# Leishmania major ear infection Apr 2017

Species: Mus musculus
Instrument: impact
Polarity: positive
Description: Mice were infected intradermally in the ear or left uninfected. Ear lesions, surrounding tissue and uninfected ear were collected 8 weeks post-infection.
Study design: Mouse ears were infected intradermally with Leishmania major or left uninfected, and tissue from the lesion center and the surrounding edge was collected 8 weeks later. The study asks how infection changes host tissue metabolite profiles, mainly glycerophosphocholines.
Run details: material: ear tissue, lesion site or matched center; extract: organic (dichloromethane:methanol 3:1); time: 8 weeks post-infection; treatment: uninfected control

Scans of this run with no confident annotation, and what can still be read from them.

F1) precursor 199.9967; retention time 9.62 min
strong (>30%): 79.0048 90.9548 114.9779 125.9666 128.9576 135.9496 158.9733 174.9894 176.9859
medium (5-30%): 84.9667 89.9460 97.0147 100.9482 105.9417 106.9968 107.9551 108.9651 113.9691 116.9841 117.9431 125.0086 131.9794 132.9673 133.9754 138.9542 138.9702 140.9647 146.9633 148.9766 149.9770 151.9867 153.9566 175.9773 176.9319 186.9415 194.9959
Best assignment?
Reads as inorganic or metal-containing ion. This scan alone may not settle the call.

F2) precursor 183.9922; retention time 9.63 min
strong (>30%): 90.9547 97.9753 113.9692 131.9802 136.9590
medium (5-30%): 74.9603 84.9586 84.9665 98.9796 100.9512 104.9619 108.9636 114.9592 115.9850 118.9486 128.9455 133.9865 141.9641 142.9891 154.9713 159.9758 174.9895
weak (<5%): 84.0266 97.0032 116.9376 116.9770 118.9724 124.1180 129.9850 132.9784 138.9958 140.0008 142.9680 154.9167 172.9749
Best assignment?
Reads as inorganic or metal-containing ion.

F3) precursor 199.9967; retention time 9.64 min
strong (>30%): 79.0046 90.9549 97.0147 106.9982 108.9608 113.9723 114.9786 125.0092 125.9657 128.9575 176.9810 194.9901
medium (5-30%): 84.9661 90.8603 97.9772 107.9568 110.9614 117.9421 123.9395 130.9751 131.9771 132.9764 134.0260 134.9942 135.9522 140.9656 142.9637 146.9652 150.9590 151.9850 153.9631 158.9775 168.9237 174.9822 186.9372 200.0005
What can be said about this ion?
Reads as inorganic or metal-containing ion.

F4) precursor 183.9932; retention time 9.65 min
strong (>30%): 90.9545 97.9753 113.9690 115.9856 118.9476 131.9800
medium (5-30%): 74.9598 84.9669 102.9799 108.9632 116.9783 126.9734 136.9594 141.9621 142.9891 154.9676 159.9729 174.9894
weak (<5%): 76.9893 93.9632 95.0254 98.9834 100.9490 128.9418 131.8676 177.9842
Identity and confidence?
Reads as inorganic or metal-containing ion.

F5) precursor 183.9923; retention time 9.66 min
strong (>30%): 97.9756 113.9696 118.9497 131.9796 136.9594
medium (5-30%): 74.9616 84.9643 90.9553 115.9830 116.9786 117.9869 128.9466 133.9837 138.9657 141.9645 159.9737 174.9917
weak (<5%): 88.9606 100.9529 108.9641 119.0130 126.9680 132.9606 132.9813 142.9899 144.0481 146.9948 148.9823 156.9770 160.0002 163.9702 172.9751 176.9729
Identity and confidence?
Reads as inorganic or metal-containing ion.

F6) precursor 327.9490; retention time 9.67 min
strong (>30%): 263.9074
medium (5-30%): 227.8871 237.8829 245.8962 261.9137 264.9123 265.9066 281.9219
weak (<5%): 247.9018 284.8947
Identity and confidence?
Reads as inorganic or metal-containing ion.

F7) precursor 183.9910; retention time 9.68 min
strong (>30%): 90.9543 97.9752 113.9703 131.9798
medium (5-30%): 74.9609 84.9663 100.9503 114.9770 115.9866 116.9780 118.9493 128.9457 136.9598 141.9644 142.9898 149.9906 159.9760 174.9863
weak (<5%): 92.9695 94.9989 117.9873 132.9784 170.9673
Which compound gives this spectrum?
Reads as inorganic or metal-containing ion.

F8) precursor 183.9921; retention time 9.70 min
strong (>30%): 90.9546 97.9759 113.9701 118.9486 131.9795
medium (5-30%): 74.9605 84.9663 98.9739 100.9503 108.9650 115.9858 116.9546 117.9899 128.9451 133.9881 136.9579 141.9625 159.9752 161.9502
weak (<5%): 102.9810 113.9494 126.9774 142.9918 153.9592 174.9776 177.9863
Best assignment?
Reads as inorganic or metal-containing ion.

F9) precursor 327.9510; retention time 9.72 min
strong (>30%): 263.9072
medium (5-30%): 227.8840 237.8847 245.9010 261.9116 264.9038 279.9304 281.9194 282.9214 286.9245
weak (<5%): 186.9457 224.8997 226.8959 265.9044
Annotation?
Reads as inorganic or metal-containing ion.

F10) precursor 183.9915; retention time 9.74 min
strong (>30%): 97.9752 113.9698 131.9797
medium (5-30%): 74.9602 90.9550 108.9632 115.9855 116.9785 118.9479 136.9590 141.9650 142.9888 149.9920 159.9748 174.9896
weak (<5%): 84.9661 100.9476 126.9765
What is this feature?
Reads as inorganic or metal-containing ion.

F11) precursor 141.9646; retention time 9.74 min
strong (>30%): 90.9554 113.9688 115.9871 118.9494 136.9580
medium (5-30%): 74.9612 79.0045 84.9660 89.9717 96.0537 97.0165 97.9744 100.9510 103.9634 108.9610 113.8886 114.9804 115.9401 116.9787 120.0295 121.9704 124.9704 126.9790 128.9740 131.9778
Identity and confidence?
Reads as inorganic or metal-containing ion.

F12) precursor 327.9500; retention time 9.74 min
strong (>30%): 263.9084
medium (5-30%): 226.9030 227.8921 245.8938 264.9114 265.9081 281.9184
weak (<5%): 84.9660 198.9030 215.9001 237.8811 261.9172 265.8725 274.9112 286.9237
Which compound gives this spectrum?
Reads as inorganic or metal-containing ion.

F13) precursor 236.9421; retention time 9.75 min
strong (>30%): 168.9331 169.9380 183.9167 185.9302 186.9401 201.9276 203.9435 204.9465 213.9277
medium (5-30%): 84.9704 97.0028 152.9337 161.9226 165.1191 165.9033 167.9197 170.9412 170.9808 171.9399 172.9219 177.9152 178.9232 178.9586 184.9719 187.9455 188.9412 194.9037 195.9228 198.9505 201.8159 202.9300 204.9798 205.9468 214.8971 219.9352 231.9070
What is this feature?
Reads as inorganic or metal-containing ion. This scan alone may not settle the call.

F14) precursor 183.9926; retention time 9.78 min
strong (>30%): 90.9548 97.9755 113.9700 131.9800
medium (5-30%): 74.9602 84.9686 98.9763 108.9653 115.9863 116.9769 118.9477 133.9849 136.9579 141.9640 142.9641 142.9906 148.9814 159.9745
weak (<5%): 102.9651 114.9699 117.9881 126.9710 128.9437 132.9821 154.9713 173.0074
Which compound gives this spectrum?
Reads as inorganic or metal-containing ion.

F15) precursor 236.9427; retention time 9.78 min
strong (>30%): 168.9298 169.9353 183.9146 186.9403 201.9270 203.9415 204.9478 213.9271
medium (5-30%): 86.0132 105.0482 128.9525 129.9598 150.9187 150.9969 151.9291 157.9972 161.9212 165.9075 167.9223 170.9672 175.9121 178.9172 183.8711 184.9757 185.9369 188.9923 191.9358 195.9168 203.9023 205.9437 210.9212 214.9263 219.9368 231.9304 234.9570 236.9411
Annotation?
Reads as inorganic or metal-containing ion.

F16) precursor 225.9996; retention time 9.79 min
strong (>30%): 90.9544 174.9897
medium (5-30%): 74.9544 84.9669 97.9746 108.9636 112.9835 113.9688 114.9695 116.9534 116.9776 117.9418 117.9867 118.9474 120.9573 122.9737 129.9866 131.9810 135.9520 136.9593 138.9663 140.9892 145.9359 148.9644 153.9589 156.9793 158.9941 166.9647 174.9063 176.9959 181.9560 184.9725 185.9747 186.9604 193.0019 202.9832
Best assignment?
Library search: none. Formula candidates: C9H8NO2S2+ 0.39.
